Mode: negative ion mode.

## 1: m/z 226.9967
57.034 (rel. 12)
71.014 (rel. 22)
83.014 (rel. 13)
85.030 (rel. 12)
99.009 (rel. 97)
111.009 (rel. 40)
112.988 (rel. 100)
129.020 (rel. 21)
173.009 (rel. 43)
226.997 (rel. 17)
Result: Ion C6H8ClO7-, likely [M-H]- of C6H9ClO7; structure open. Confidence 0.80. Observed at 7.4 min. Energy setting: 40.
Possible structures (probability): O=C1OC(C(O)CO)C2(O)OC12O as [M+Cl]- (8%); 5-[(1S)-1,2-dihydroxyethyl]-4-hydroperoxyoxolane-2,3-dione, O=C1OC(C(O)CO)C(OO)C1=O as [M+Cl]- (7%); 5-[(1S)-1,2-dihydroxyethyl]-3,3-dihydroxyoxolane-2,4-dione, O=C1OC(C(O)CO)C(=O)C1(O)O as [M+Cl]- (6%); O=C(O)C(O)C(O)C(Cl)C(O)C(=O)O as [M-H]- (in silico) (4%); something else (75%)
Assigned peaks: m/z 57.034 C3H5O-; m/z 71.014 C3H3O2-; m/z 83.014 C4H3O2-; m/z 85.030 C4H5O2-; m/z 99.009 C4H3O3-; m/z 111.009 C5H3O3-; m/z 112.988 C4HO4-; m/z 129.020 C5H5O4- (CH3ClO3 lost); m/z 173.009 C6H5O6- (H3ClO lost); m/z 226.997 C6H8ClO7- precursor

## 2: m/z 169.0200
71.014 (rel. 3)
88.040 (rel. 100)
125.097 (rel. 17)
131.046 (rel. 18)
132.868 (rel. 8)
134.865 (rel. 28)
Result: Unassigned. Observed at 7.4 min. Energy setting: 40.

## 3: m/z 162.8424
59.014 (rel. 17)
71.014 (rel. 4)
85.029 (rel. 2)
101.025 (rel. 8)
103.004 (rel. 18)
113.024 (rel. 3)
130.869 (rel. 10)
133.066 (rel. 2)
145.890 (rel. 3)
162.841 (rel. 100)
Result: Not annotated. The spectrum may be mixed. Observed at 7.4 min. Energy setting: 40.

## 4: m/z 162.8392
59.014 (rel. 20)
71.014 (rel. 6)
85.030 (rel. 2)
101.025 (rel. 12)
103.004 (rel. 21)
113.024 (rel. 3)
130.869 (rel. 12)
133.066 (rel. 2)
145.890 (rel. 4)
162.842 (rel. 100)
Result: No confident match or formula. The spectrum may be mixed. Observed at 7.4 min. Energy setting: 40.

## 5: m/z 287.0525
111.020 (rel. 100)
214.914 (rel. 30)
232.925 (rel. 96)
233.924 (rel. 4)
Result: Ion formula probably C10H11N2O8-. The call may need more than this one scan. Some main peaks are unassigned, so the spectrum may be mixed. The spectrum may be mixed. Observed at 7.4 min. Energy setting: 40.

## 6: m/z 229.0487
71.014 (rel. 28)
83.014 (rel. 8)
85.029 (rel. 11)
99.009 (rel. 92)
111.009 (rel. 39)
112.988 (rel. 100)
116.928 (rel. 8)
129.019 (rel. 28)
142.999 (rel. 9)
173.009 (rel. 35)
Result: Tentative formulas, best first: C6H14O7P- 0.69. The first would be C6H15O7P as [M-H]-. Under C6H14O7P-: peaks explained: 129.019 C5H5O4-, 112.988 C4HO4-, 111.009 C5H3O3-, 99.009 C4H3O3-, 85.029 C4H5O2-, 83.014 C4H3O2-, 71.014 C3H3O2-. The spectrum may be mixed. Observed at 7.4 min. Energy setting: 40.

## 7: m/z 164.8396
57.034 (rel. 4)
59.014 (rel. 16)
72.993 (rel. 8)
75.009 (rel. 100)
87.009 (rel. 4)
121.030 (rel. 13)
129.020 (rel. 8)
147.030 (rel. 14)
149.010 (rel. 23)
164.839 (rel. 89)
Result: No confident match or formula. The spectrum may be mixed. Observed at 7.4 min. Energy setting: 40.

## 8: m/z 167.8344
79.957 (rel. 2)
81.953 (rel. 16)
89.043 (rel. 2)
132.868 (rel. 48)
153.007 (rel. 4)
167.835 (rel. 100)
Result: Reads as inorganic or metal-containing ion. Confidence 0.80. Observed at 7.4 min. Energy setting: 40.

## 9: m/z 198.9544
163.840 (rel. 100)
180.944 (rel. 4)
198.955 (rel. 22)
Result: Reads as inorganic or metal-containing ion. Confidence 0.80. The spectrum may be mixed. Observed at 7.4 min. Energy setting: 40.

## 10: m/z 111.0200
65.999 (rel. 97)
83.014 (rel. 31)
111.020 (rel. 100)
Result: Ion C4H3N2O2-, likely [M-H]- of C4H4N2O2; structure open. A better scan would help confirm this. Confidence 0.92. The spectrum may be mixed. Observed at 7.4 min. Energy setting: 40.
Possible structures for C4H4N2O2 [M-H]- (probability): 4-hydroxy-1H-pyrimidin-6-one, O=c1cc(O)nc[nH]1 (29%); something else (71%)
Assigned peaks: m/z 65.999 C3NO- (CH3NO lost); m/z 111.020 C4H3N2O2- precursor

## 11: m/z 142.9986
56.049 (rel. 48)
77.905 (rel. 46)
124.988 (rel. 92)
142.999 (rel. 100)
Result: Ion C5H3O5-, likely [M-H]- of C5H4O5; structure open. The spectrum may be mixed. Observed at 7.4 min. Energy setting: 40.

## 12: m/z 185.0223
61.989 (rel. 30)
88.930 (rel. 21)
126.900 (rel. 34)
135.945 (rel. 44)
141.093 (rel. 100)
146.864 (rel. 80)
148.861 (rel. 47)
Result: Reads as inorganic or metal-containing ion. Confidence 0.80. Observed at 7.4 min. Energy setting: 40.

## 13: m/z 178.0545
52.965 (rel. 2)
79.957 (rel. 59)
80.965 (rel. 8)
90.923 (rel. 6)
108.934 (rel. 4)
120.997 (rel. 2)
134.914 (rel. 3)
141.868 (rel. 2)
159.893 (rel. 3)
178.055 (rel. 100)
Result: Unassigned. The spectrum may be mixed. Observed at 7.4 min. Energy setting: 40.

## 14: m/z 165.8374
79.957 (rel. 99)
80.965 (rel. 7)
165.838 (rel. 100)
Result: Reads as inorganic or metal-containing ion. Confidence 0.65. The spectrum may be mixed. Observed at 7.4 min. Energy setting: 40.

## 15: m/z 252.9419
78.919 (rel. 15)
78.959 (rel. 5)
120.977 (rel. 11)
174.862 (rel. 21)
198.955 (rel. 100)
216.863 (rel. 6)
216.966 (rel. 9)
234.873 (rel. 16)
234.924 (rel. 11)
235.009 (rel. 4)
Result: Reads as inorganic or metal-containing ion. Confidence 0.80. Observed at 7.4 min. Energy setting: 40.

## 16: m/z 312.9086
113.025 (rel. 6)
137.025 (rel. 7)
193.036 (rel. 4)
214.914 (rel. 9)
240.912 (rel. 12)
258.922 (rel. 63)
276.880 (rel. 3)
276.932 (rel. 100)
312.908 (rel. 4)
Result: Probably not a sample metabolite as such: silver adduct ion, AgC8H4N3O2S-. Confidence 0.55. Observed at 7.4 min. Energy setting: 40.

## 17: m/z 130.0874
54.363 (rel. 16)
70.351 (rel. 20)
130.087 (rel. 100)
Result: Composition C6H12NO2-; not identified further. A better scan would help confirm this. Observed at 7.4 min. Energy setting: 40.

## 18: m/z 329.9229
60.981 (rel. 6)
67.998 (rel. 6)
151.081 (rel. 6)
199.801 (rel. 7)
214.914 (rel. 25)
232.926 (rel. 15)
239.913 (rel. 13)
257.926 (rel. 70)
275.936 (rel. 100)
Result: Reads as inorganic or metal-containing ion. Confidence 0.65. Observed at 7.5 min. Energy setting: 40.

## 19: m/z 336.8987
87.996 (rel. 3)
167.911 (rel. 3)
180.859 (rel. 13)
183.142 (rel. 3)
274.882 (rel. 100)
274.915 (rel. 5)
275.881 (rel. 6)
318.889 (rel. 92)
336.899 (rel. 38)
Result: Reads as inorganic or metal-containing ion. Confidence 0.80. Observed at 7.5 min. Energy setting: 40.

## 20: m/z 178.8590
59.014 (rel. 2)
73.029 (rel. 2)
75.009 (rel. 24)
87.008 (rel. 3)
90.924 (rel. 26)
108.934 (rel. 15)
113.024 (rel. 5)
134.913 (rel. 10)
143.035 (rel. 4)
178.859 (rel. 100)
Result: No confident match or formula. The spectrum may be mixed. Observed at 7.5 min. Energy setting: 40.

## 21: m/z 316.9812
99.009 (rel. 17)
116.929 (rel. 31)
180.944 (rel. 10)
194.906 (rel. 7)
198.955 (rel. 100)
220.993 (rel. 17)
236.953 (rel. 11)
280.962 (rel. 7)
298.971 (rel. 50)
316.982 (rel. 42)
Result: Reads as inorganic or metal-containing ion. Confidence 0.80. Observed at 7.5 min. Energy setting: 40.

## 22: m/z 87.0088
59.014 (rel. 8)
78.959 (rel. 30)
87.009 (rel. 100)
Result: Composition C3H3O3-; not identified further. May be an in-source fragment. Observed at 7.5 min. Energy setting: 40.

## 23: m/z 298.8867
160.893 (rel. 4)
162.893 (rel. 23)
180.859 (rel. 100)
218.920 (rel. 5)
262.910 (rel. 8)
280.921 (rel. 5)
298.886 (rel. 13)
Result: Reads as inorganic or metal-containing ion. Confidence 0.80. Observed at 7.5 min. Energy setting: 40.

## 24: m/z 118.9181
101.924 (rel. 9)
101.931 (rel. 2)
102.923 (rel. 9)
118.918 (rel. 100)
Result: Reads as inorganic or metal-containing ion. Confidence 0.80. The spectrum may be mixed. Observed at 7.5 min. Energy setting: 40.

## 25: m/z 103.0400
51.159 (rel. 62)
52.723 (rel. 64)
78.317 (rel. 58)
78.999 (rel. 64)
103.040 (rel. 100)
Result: Composition C4H7O3-; not identified further. A better scan would help confirm this. Some main peaks are unassigned, so the spectrum may be mixed. Observed at 7.5 min. Energy setting: 40.

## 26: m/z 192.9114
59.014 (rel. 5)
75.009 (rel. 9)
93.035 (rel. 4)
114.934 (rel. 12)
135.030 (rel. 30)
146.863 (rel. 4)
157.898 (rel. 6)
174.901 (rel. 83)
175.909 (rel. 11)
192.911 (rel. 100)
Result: Reads as inorganic or metal-containing ion. Confidence 0.80. Observed at 7.5 min. Energy setting: 40.

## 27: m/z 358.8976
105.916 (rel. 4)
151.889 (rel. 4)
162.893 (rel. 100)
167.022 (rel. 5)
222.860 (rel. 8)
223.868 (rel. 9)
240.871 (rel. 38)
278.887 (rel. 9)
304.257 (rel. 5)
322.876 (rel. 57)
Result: Reads as inorganic or metal-containing ion. Confidence 0.80. Observed at 7.5 min. Energy setting: 40.

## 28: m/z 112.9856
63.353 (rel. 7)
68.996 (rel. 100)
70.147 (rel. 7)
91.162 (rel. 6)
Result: Likely Trifluoroacetic acid, O=C(O)C(F)(F)F (C2HF3O2, [M-H]-). Class: Carboxylic acids and derivatives. A better scan would help confirm this. Confidence 0.72. Observed at 7.5 min. Energy setting: 40.
Possible structures for C2HF3O2 [M-H]- (probability): Trifluoroacetic acid, O=C(O)C(F)(F)F (72%); something else (28%)
Assigned peaks: m/z 68.996 CF3- (CO2 lost)

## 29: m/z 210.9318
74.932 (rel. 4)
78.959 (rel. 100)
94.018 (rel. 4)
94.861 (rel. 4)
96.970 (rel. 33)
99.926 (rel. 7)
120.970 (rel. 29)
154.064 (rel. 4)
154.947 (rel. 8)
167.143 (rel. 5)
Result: Reads as inorganic or metal-containing ion. Confidence 0.80. Observed at 7.5 min. Energy setting: 40.

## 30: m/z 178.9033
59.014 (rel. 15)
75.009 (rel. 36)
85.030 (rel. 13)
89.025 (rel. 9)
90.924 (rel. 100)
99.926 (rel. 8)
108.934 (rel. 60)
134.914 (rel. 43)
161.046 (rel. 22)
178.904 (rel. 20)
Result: Reads as inorganic or metal-containing ion. A better scan would help confirm this. Confidence 0.78. The spectrum may be mixed. Observed at 7.5 min. Energy setting: 40.

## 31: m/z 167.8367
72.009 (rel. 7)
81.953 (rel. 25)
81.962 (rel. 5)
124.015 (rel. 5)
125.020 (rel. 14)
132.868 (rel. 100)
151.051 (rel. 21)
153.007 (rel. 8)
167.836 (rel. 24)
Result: Reads as inorganic or metal-containing ion. Confidence 0.80. The spectrum may be mixed. Observed at 7.5 min. Energy setting: 40.

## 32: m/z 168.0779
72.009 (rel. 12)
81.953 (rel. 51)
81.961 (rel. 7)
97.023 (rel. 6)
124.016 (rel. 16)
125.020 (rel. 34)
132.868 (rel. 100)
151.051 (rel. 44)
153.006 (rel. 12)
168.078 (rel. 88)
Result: Ion C7H10N3O2-, likely [M-H]- of C7H11N3O2; structure open. The spectrum may be mixed. Observed at 7.5 min. Energy setting: 40.

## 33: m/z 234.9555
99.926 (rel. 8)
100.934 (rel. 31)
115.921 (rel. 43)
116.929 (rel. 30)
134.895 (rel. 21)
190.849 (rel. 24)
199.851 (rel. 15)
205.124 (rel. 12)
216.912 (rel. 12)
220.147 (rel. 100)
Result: Reads as inorganic or metal-containing ion. Confidence 0.80. The spectrum may be mixed. Observed at 7.6 min. Energy setting: 40.

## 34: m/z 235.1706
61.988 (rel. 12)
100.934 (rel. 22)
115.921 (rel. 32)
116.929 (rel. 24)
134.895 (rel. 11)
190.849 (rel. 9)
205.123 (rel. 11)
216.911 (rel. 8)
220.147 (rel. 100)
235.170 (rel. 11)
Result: Ion formula probably C15H23O2-. The call may need more than this one scan. Confidence 0.82. The spectrum may be mixed. Observed at 7.6 min. Energy setting: 40.
Assigned peaks: m/z 205.123 C13H17O2- (C2H6 lost); m/z 220.147 C14H20O2-•; m/z 235.170 C15H23O2- precursor

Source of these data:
Acquired on: Thermo Q Exactive HF-X Orbitrap
Study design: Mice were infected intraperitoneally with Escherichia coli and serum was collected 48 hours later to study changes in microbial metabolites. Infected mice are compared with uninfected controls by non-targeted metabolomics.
Sample metadata: run type: pooled QC; method: negative ion data-dependent MS/MS; material: Blood (serum); chromatography: HILIC; SeQuant ZIC- pHILIC (150 x 2.1mm,5um)
Title: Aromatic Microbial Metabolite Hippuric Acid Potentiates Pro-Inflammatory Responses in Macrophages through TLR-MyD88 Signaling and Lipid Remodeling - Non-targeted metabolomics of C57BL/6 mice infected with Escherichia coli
